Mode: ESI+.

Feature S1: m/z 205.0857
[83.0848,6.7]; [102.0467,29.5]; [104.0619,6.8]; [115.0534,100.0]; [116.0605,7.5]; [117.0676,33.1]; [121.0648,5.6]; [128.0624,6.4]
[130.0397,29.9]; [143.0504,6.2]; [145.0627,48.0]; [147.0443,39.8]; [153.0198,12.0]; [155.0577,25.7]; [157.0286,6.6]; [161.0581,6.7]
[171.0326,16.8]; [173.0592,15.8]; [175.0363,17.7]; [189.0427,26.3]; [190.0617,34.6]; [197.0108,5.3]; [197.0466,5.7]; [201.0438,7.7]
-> Ion formula probably C12H13O3+. Possibly formed in the source. Confidence 0.50. RT = 3.5 min.
Peaks: 102.0467 C8H6+• | 115.0534 C9H7+ loss of C3H6O3 | 121.0648 C8H9O+ loss of C4H4O2 | 147.0443 C9H7O2+ loss of C3H6O | 173.0592 C11H9O2+ loss of CH4O | 190.0617 C11H10O3+•

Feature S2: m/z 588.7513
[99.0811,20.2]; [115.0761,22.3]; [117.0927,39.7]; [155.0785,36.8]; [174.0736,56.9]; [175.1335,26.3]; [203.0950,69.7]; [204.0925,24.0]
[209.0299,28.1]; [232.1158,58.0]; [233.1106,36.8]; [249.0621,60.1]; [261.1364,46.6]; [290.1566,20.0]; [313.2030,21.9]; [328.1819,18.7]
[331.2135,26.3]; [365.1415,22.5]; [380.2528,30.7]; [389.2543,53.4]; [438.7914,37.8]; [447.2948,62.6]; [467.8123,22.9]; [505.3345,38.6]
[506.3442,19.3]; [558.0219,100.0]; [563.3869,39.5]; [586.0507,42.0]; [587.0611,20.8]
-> Fragments with one fitting formula: 115.0761 C6H11O2+, 99.0811 C6H11O+. Formula: undetermined. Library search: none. RT = 10.3 min

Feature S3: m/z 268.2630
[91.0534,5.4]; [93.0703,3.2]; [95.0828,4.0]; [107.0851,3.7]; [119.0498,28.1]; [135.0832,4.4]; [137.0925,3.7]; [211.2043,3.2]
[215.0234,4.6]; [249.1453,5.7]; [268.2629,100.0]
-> Ion formula probably C17H34NO+. RT = 5.9 min

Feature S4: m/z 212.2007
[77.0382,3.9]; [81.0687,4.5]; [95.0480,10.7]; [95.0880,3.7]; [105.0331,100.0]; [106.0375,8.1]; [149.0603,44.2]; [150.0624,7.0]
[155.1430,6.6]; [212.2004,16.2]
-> Ion formula probably C13H26NO+. RT = 4.5 min

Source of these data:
Species: Homo sapiens
Mass spectrometer: maXis
Preparation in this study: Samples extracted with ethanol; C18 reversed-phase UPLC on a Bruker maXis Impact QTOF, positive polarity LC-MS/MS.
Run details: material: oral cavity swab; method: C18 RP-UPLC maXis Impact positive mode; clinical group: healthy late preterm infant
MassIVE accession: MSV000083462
